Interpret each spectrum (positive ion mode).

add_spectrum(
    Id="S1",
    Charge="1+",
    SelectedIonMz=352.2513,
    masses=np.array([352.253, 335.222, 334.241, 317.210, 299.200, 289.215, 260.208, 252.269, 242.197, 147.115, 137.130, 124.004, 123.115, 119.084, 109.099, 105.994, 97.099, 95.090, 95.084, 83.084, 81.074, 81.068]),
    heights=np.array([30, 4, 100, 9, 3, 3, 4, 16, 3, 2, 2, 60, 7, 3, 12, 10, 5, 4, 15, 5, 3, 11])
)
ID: Precursor loses H2O to 334.241. Best ion formula, uncertain: C17H38NO4S+. This spectrum alone may not be enough to confirm it. (p = 0.56). RT = 588 s

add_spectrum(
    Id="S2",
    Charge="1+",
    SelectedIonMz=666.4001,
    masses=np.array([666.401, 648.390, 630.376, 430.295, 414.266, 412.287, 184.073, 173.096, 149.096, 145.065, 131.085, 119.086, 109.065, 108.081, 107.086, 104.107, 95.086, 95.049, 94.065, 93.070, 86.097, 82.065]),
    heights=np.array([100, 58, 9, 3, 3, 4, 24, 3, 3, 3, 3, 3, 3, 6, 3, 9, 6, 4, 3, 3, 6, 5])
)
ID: Precursor loses H2O to 648.390. Fragments with one fitting formula: 131.085 C10H11+, 108.081 C7H10N+, 107.086 C8H11+, 104.107 C5H14NO+, 95.086 C7H11+, 95.049 C6H7O+, 86.097 C5H12N+, 82.065 C5H8N+. RT = 586 s

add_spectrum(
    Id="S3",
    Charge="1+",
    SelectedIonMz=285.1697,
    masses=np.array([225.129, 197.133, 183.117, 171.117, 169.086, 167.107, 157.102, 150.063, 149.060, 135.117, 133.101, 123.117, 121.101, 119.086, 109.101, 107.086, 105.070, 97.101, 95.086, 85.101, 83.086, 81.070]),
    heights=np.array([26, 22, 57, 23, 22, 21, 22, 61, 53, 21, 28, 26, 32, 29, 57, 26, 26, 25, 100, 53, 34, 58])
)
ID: Precursor loses C6H10O5 to 123.117. Fragment formulas: 95.086 C7H11+, 81.070 C6H9+. C15H25O5+; most likely C15H24O5 as [M+H]+. No structure assigned. (p = 0.85). RT = 600 s

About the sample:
Mass spectrometer: Q Exactive
This injection: method: C18 reverse phase, Q Exactive, positive ESI; run type: pooled QC
Dataset: Lab ETNP 2017 and 2018
Tags: DOM, marine metabolomes
Repository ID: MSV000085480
